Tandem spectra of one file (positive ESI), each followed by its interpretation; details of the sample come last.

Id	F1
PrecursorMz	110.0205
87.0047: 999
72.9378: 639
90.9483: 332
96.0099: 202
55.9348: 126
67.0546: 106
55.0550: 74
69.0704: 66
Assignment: Likely inorganic or metal-containing ion. RT 962 s.

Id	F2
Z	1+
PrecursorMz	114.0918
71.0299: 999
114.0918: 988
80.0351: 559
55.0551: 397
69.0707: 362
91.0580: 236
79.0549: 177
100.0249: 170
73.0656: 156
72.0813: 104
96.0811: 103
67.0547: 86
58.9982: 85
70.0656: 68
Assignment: Composition C6H12NO+; not identified further. RT 1041 s.

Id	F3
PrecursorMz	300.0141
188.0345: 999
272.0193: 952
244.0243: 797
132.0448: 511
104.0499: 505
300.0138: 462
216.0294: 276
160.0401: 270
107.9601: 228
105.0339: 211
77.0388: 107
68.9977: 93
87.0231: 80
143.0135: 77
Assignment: Ranked ion formulas (unconfirmed): C12H8F2NO4S+ (score 0.18, explains 90%). Mass differences fit CO to 272.0193. Fragments with one fitting formula: 77.0388 C6H5+. RT 1069 s.

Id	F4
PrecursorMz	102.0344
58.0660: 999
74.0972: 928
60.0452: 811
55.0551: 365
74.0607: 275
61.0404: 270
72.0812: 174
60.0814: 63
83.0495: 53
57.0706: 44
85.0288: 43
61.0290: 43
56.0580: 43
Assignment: No confident match or formula. RT 1079 s.

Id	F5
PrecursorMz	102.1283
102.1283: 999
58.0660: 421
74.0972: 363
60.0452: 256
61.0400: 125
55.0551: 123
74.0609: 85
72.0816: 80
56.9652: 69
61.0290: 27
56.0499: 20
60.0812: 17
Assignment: Mass differences fit C2H4 to 74.0972. RT 903 s.

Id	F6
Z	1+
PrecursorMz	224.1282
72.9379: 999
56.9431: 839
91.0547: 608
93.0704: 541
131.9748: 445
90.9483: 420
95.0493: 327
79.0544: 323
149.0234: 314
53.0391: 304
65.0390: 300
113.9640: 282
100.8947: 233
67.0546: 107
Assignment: Composition C12H18NO3+; not identified further. Some main peaks are unassigned, so the spectrum may be mixed. RT 983 s.

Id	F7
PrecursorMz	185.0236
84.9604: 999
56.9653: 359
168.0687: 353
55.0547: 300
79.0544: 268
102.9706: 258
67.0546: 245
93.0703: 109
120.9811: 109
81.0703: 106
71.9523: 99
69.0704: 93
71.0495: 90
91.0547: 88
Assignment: Unassigned. RT 903 s.

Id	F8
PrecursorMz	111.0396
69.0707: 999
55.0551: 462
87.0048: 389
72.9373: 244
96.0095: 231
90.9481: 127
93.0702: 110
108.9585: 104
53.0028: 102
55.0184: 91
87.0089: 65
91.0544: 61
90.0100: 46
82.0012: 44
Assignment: No annotation. RT 1040 s.

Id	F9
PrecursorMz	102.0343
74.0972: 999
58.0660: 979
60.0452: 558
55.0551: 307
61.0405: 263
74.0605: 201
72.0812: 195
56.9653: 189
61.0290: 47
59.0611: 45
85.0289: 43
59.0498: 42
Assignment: No annotation. RT 865 s.

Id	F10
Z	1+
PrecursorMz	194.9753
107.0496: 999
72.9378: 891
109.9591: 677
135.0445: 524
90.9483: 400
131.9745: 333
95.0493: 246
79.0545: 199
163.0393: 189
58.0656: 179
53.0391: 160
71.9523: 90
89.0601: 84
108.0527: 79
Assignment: Unknown. RT 1032 s.

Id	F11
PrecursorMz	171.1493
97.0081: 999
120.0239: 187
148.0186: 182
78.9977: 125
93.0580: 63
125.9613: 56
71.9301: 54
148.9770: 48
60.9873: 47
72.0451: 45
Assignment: Tentative composition C9H19N2O+. The call may need more than this one scan. Some main peaks are unassigned, so the spectrum may be mixed. RT 1027 s.

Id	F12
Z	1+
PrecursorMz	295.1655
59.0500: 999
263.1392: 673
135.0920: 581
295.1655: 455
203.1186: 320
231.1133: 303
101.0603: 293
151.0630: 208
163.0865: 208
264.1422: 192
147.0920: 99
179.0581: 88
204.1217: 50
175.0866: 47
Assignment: Mass differences fit CH4O to 263.1392. Fragments with one fitting formula: 163.0865 C9H11N2O+, 147.0920 C9H11N2+, 135.0920 C8H11N2+, 101.0603 C5H9O2+. RT 856 s.

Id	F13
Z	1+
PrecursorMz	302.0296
89.0392: 999
302.0296: 971 <C14H8NO7+ precursor>
201.0185: 475
285.0023: 406
256.0238: 386
117.0339: 376 <C8H5O+>
145.0287: 373 <C9H5O2+>
257.0082: 337
173.0236: 299
200.0350: 225 <C11H6NO3+>
172.0397: 215 <C10H6NO2+>
116.0498: 210
144.0446: 206
274.0342: 196
Assignment: Ion C14H8NO7+, likely [M+H]+ of C14H7NO7; structure open. RT 1076 s.
Chance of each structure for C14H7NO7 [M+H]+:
  Nc1c(O)cc2c(=O)oc3c(O)c(O)cc4c(=O)oc1c2c34, p=0.20
  Nc1cc2c(=O)oc3c(O)c(O)cc4c(=O)oc(c1O)c2c34 (in silico), p=0.06
  none of these, p=0.74

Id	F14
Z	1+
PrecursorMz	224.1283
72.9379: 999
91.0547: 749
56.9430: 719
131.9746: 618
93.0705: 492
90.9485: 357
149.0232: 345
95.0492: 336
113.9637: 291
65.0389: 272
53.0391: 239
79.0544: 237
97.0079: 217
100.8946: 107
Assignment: Composition C12H18NO3+; not identified further. Some main peaks are unassigned, so the spectrum may be mixed. RT 1070 s.

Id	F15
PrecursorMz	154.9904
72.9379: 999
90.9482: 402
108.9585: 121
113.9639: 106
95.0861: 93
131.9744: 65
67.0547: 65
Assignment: Reads as iron adduct ion (FeC4H7N2O+). RT 863 s.

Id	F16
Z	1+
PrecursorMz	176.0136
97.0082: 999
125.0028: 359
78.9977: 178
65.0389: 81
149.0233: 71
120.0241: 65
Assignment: Unknown. RT 1119 s.

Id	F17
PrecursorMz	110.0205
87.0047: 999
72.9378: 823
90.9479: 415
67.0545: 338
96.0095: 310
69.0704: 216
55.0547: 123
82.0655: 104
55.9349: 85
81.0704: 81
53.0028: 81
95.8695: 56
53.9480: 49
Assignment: Likely inorganic or metal-containing ion. RT 831 s.

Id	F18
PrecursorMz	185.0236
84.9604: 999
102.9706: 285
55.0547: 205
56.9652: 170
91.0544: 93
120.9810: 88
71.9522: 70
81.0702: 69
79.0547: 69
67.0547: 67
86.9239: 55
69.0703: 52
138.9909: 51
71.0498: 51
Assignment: Fragments with one fitting formula: 71.0498 C4H7O+. RT 990 s.

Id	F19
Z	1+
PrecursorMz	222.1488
117.0703: 999 <C9H9+>
91.0546: 468 <C7H7+>
115.0543: 416 <C9H7+>
149.0238: 376
65.0393: 348 <C5H5+>
145.1010: 332 <C11H13+ loss of C2H7NO2>
116.0622: 229 <C9H8+•>
98.8976: 197
95.0493: 98 <C6H7O+>
121.0280: 94 <C7H5O2+>
79.0546: 88 <C6H7+>
105.0702: 72 <C8H9+>
129.1075: 59
145.0646: 59 <C10H9O+ loss of C3H11NO>
Assignment: Ion C13H20NO2+, likely [M+NH4]+ of C13H16O2; structure open. RT 1104 s.
Chance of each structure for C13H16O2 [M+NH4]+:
  3-(4-ethylphenyl)prop-2-enyl acetate, CCc1ccc(C=CCOC(C)=O)cc1, p=0.40
  3-(3-ethylphenyl)prop-2-enyl acetate, CCc1cccc(C=CCOC(C)=O)c1, p=0.04
  none of these, p=0.56

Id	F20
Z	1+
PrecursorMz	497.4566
57.0708: 999 <C4H9+>
55.0551: 423 <C4H7+>
71.0863: 402 <C5H11+>
101.0601: 193 <C5H9O2+>
83.0496: 112 <C5H7O+>
85.1014: 76 <C6H13+>
59.0496: 71 <C3H7O+>
111.0444: 70 <C6H7O2+>
387.7814: 64
53.0028: 59 <C3HO+>
129.0551: 59 <C6H9O3+>
106.9012: 48
237.2283: 47
79.1032: 46
Assignment: Tentative composition C31H61O4+. Likely class: Fatty Acyls. RT 908 s.

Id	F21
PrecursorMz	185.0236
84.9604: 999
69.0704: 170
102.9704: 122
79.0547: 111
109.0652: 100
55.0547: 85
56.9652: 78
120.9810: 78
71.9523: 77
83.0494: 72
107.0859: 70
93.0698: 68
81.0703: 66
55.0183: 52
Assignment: No annotation. RT 1064 s.

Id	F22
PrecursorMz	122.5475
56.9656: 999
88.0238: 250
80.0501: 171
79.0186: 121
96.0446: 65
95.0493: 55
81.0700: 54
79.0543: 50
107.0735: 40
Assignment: Unknown. RT 935 s.

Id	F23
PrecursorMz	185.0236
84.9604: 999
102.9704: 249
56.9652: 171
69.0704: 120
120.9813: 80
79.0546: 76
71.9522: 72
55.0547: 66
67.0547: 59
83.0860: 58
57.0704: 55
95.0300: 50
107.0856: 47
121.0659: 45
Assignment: No confident match or formula. RT 850 s.

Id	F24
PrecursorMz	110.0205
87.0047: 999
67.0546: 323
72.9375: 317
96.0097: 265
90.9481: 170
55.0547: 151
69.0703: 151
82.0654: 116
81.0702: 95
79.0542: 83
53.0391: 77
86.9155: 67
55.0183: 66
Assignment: Fragments with one fitting formula: 55.0183 C3H3O+. RT 995 s.

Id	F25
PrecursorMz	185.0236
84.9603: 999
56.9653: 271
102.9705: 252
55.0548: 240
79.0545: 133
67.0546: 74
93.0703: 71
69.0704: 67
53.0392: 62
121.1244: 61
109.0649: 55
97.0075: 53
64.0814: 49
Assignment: Unassigned. RT 1093 s.

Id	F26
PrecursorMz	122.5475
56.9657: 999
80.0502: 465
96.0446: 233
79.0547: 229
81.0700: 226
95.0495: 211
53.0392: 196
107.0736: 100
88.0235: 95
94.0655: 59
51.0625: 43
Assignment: No confident match or formula. RT 1128 s.

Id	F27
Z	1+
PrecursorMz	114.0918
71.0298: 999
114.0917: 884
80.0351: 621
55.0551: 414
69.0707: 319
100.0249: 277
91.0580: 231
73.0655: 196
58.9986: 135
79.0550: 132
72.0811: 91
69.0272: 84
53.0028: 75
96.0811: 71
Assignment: Composition C6H12NO+; not identified further. Some main peaks are unassigned, so the spectrum may be mixed. RT 1010 s.

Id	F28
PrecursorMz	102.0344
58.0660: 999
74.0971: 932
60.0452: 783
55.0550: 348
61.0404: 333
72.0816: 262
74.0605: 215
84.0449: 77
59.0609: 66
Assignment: No annotation. RT 954 s.

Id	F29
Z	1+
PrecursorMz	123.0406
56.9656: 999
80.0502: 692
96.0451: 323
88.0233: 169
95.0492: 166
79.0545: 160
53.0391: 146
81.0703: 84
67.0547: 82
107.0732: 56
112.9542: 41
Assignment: Fragments with one fitting formula: 67.0547 C5H7+, 53.0391 C4H5+. RT 974 s.

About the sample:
Mass spectrometer: Thermo-Fisher Q-Orbitrap MS/MS
Preparation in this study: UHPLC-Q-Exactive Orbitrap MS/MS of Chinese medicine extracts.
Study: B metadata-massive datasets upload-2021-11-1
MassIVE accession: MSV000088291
